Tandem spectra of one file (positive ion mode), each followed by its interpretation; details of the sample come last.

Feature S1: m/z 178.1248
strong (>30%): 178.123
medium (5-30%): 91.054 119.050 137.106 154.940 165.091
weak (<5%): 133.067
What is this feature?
The ion is C11H16NO+. This scan alone may not settle the call. Observed at 11.4 min.

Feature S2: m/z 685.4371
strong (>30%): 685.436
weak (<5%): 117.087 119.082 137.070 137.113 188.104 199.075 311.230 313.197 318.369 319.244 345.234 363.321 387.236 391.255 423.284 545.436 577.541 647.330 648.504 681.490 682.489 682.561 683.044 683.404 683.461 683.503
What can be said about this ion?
The ion is C42H63NaO4P+. Another ion of the same compound would help confirm this. Observed at 11.4 min.

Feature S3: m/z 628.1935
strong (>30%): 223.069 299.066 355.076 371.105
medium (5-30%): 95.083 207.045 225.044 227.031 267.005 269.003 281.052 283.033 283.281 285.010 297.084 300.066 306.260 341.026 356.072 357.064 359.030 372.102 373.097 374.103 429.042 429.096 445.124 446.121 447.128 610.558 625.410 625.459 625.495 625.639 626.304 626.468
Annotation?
Reads as siloxane background ion. Observed at 11.4 min.

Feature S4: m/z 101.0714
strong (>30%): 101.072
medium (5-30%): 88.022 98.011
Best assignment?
Tentative composition C4H9N2O+. Observed at 11.4 min.

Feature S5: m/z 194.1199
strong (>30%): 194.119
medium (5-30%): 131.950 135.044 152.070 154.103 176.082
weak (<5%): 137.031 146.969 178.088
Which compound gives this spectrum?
Likely formula C11H15NO2 ([M+H]+, ion C11H16NO2+). This scan alone may not settle the call. Observed at 11.4 min.
Annotated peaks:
  135.044 C8H7O2+
  152.070 C8H10NO2+
  194.119 precursor
Possible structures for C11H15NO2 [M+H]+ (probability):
  1,3-Benzodioxolylbutanamine, CCC(N)Cc1ccc2c(c1)OCO2, p=0.09
  N-(1,3-benzodioxol-5-ylmethyl)propan-2-amine, CC(C)NCc1ccc2c(c1)OCO2, p=0.04
  CC(N)CCc1ccc2cc1OCO2, p=0.03
  not listed, p=0.84

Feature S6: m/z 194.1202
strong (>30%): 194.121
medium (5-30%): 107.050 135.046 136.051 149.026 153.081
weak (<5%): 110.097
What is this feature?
Neutral losses: C3H9N to 135.046. Small ions: 110.097 C7H12N+. Formula: undetermined. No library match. Observed at 11.5 min.

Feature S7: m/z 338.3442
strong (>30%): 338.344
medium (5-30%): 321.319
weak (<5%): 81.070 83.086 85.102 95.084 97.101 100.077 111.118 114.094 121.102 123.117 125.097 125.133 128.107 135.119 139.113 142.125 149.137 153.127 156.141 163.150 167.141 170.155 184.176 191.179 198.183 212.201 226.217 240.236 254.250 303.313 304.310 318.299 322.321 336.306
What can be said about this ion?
The ion is C22H44NO+. Observed at 11.5 min.

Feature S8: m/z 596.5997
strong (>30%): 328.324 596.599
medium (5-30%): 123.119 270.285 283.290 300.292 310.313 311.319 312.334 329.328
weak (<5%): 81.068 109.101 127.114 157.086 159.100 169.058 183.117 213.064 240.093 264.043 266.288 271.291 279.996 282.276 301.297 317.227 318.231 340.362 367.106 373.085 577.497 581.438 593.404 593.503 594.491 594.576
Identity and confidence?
Formula candidates: C38H78NO3+, score 0.45. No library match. Observed at 11.5 min.

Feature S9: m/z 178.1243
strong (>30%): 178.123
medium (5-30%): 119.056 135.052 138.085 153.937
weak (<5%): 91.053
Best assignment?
The ion is C11H16NO+. This scan alone may not settle the call. Observed at 11.5 min.

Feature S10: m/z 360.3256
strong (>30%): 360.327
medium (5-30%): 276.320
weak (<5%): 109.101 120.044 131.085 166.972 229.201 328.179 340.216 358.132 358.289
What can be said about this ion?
Tentative composition C22H43NNaO+. Another ion of the same compound would help confirm this. Observed at 11.5 min.

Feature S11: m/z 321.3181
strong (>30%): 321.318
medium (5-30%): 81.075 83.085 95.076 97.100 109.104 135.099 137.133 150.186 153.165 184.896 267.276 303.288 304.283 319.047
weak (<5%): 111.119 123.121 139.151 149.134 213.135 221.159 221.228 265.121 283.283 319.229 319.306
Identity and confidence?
Tentative composition C22H41O+. This scan alone may not settle the call. Observed at 11.5 min.

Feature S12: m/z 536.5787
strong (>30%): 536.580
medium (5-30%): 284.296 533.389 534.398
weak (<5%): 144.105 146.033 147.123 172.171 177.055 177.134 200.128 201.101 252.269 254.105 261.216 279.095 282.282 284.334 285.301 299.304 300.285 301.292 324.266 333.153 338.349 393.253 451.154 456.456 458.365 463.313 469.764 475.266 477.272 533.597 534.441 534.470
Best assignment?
Small ions: 172.171 C10H22NO+, 147.123 C5H15N4O+. Formula: undetermined. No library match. Observed at 11.5 min.

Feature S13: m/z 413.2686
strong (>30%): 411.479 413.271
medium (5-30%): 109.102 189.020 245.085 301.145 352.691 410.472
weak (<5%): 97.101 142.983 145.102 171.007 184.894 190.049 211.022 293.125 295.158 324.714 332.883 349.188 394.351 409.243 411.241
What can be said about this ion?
Tentative composition C24H38NaO4+. This scan alone may not settle the call. Much of the strong signal is not assigned to this ion. Observed at 11.6 min.

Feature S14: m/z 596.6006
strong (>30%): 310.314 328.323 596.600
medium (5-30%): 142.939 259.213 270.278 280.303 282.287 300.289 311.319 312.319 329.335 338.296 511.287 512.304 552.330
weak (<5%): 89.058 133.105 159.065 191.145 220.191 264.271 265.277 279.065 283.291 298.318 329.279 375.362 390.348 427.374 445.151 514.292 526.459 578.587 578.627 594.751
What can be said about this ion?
Small ions: 89.058 C4H9O2+. Formula: undetermined. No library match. Observed at 11.8 min.

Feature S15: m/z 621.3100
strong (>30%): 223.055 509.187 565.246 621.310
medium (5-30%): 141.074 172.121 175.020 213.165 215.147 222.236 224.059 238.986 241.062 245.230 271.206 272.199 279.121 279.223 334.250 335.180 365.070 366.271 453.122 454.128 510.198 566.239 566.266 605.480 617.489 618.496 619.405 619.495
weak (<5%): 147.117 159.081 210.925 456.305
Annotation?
Likely formula C33H50O7P2 ([M+H]+, ion C33H51O7P2+). This scan alone may not settle the call. Observed at 11.8 min.
Annotated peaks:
  147.117 C11H15+
  159.081 C11H11O+
  213.165 C16H21+
  238.986 C6H9O6P2+
  241.062 C11H14O4P+
  271.206 C19H27O+
  365.070 C17H19O5P2+
  453.122 C21H27O7P2+
  509.187 C25H35O7P2+
  565.246 C29H43O7P2+
  621.310 precursor

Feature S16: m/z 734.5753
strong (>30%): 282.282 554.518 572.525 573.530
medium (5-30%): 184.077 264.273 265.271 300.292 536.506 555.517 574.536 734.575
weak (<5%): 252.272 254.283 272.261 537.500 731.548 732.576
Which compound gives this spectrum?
Likely formula C40H79NO10 ([M+H]+, ion C40H80NO10+). This scan alone may not settle the call. Observed at 11.8 min.
Annotated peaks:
  184.077 C12H10NO+
  254.283 C17H36N+
  282.282 C18H36NO+
  300.292 C18H38NO2+
  536.506 C34H66NO3+
  537.500 C38H65O+
  554.518 C34H68NO4+
  555.517 C38H67O2+
  572.525 C34H70NO5+
  734.575 precursor

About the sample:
Sample origin: Mus musculus
Instrument: maXis
Preparation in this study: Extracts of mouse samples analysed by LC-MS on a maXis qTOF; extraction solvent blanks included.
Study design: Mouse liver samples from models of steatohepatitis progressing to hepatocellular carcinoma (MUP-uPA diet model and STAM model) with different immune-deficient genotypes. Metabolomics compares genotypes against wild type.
Genotype: Cd8a knockout
Model: MUP-uPA
Title: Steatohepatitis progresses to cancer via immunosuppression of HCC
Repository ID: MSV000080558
